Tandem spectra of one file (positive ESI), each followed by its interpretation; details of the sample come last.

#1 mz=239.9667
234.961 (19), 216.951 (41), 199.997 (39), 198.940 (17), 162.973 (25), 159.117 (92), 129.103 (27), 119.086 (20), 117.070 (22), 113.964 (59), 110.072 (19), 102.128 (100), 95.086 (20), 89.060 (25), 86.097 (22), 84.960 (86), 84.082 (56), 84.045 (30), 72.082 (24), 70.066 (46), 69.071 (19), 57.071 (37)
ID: Formula: undetermined. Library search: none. RT = 13.0 min

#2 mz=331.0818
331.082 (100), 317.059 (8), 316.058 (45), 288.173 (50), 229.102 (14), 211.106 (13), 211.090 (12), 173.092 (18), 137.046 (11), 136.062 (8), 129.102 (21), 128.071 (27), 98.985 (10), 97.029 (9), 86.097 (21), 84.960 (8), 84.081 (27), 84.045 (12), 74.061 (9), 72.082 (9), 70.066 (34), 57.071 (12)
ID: By mass alone: 173.092 C7H13N2O3+, 137.046 C5H5N4O+, 136.062 C5H6N5+, 129.102 C6H13N2O+, 128.071 C6H10NO2+, 97.029 C5H5O2+, 86.097 C5H12N+, 84.081 C5H10N+, 84.045 C4H6NO+. Formula: undetermined. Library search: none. RT = 13.0 min

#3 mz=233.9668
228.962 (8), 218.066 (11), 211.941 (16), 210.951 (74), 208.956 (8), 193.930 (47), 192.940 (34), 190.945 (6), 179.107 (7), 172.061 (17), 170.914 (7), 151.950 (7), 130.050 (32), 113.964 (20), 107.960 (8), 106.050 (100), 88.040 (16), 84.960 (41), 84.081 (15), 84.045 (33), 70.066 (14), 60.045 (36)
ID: Formula: undetermined. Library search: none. RT = 13.0 min

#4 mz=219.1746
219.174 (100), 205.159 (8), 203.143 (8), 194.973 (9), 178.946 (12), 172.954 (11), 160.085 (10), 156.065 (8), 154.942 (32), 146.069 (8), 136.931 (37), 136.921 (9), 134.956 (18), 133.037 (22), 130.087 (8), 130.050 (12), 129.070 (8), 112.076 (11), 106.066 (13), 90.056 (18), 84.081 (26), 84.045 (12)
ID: Formula: undetermined. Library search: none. RT = 13.0 min

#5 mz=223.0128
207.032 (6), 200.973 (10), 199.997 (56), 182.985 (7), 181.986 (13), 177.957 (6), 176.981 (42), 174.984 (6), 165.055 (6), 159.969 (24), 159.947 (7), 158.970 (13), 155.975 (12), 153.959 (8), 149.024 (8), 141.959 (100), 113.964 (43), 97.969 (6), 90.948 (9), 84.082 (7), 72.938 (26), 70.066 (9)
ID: Reads as inorganic or metal-containing ion. RT = 13.1 min

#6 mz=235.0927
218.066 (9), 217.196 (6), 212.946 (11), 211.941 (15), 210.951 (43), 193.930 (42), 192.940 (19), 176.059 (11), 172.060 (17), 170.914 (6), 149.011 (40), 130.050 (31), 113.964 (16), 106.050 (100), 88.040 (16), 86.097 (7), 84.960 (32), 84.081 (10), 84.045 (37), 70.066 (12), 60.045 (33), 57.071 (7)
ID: Tentatively NC(CCC(=O)NC(CO)C(=O)O)C(=O)O (C8H14N2O6, [M+H]+). Likely class: Carboxylic acids and derivatives. RT = 13.2 min.
Peak assignments: 218.066 C8H12NO6+ (NH3 lost) | 172.060 C7H10NO4+ (CH5NO2 lost) | 130.050 C5H8NO3+ (C3H7NO3 lost) | 106.050 C3H8NO3+ (C5H7NO3 lost) | 88.040 C3H6NO2+ (C5H9NO4 lost) | 86.097 C5H12N+ (C3H3NO6 lost) | 84.081 C5H10N+ (C3H5NO6 lost) | 84.045 C4H6NO+ (C4H9NO5 lost) | 70.066 C4H8N+ (C4H7NO6 lost) | 60.045 C2H6NO+ (C6H9NO5 lost) | 57.071 C4H9+ (C4H6N2O6 lost)
Structure candidates for C8H14N2O6 [M+H]+, most likely first: NC(CCC(=O)NC(CO)C(=O)O)C(=O)O (0.59) | other (0.41)

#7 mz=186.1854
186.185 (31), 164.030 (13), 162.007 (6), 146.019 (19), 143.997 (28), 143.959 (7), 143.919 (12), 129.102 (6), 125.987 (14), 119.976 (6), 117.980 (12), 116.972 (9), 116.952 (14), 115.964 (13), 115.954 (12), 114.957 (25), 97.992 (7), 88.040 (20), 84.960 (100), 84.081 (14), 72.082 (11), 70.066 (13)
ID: Tentative composition C11H24NO+. The call may need more than this one scan. Some main peaks are unassigned, so the spectrum may be mixed. RT = 13.3 min

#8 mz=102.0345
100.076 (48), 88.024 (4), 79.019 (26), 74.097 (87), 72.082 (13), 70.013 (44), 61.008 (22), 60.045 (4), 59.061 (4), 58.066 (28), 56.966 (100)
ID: Formula: undetermined. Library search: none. RT = 13.3 min

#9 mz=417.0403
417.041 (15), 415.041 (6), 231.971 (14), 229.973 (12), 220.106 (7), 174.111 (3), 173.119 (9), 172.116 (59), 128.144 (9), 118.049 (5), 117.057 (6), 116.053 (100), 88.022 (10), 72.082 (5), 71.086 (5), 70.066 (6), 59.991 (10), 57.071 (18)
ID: By mass alone: 128.144 C8H18N+, 71.086 C5H11+. Formula: undetermined. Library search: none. RT = 13.3 min

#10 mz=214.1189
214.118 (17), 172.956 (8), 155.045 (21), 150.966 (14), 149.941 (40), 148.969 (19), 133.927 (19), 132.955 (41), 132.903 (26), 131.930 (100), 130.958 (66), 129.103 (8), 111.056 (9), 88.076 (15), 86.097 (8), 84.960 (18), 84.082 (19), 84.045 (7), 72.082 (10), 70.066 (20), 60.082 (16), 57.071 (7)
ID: Losses from the precursor: C3H9N to 155.045. By mass alone: 155.045 C6H7N2O3+, 129.103 C6H13N2O+, 111.056 C5H7N2O+, 88.076 C4H10NO+, 86.097 C5H12N+, 84.082 C5H10N+, 84.045 C4H6NO+. Formula: undetermined. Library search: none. RT = 13.4 min

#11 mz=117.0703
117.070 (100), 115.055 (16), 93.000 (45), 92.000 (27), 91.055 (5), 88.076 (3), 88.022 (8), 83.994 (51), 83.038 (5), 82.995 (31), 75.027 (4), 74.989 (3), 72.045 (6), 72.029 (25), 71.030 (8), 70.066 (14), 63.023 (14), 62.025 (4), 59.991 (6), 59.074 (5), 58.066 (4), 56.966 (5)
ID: By mass alone: 115.055 C9H7+, 91.055 C7H7+, 63.023 C5H3+. Formula: undetermined. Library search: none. RT = 13.4 min

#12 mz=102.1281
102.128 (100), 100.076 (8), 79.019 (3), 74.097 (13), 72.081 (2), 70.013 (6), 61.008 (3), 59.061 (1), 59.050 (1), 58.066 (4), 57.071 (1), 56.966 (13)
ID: Losses from the precursor: C2H4 to 74.097. By mass alone: 72.081 C4H10N+. Formula: undetermined. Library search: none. RT = 13.5 min

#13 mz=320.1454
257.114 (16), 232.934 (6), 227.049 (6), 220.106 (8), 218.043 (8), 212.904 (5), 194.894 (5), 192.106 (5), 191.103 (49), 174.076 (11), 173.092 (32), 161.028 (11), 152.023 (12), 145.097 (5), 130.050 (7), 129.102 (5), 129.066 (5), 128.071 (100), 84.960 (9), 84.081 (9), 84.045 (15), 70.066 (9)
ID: Tentatively gamma-glutamyl-meso-diaminopimelic acid, NC(CCCC(NC(=O)CCC(N)C(=O)O)C(=O)O)C(=O)O or a related isomer (C12H21N3O7, [M+H]+). RT = 13.5 min.
Peak assignments: 257.114 C11H17N2O5+ (CH5NO2 lost) | 191.103 C7H15N2O4+ (C5H7NO3 lost) | 174.076 C7H12NO4+ (C5H10N2O3 lost) | 173.092 C7H13N2O3+ (C5H9NO4 lost) | 152.023 C6H4N2O3+• | 145.097 C6H13N2O2+ (C6H9NO5 lost) | 130.050 C5H8NO3+ (C7H14N2O4 lost) | 129.102 C6H13N2O+ (C6H9NO6 lost) | 129.066 C5H9N2O2+ (C7H13NO5 lost) | 128.071 C6H10NO2+ (C6H12N2O5 lost) | 84.081 C5H10N+ | 84.045 C4H6NO+ | 70.066 C4H8N+
Structure candidates for C12H21N3O7 [M+H]+, most likely first: gamma-glutamyl-meso-diaminopimelic acid, NC(CCCC(NC(=O)CCC(N)C(=O)O)C(=O)O)C(=O)O (0.30) | other (0.70)

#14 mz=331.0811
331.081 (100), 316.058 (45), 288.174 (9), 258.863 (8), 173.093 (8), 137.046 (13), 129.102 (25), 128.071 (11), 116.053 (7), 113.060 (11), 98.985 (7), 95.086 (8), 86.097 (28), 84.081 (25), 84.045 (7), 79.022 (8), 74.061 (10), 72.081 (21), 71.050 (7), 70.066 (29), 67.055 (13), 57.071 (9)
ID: By mass alone: 173.093 C7H13N2O3+, 137.046 C5H5N4O+, 129.102 C6H13N2O+, 128.071 C6H10NO2+, 113.060 C6H9O2+, 95.086 C7H11+, 86.097 C5H12N+, 84.081 C5H10N+, 84.045 C4H6NO+, 74.061 C3H8NO+, 72.081 C4H10N+, 71.050 C4H7O+. Formula: undetermined. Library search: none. RT = 13.5 min

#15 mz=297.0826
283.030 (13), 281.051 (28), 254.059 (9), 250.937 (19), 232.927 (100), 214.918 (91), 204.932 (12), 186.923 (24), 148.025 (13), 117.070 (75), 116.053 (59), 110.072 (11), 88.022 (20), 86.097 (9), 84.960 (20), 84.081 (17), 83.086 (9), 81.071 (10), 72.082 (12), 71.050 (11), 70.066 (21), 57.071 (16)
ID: By mass alone: 110.072 C5H8N3+, 86.097 C5H12N+, 84.081 C5H10N+, 83.086 C6H11+, 81.071 C6H9+. Formula: undetermined. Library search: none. RT = 13.6 min

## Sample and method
Organism or sample type: Streptomyces nojiriensis
MS platform: Q Exactive HF
Preparation in this study: Culture extract analysed by LC-MS/MS on a Q Exactive HF; HPLC with UV detection at 310 and 420 nm; molecular networking on GNPS.
Genome: CP071139
Genotype: wild type
Material: culture extract
Strain: JCM 3382
Title: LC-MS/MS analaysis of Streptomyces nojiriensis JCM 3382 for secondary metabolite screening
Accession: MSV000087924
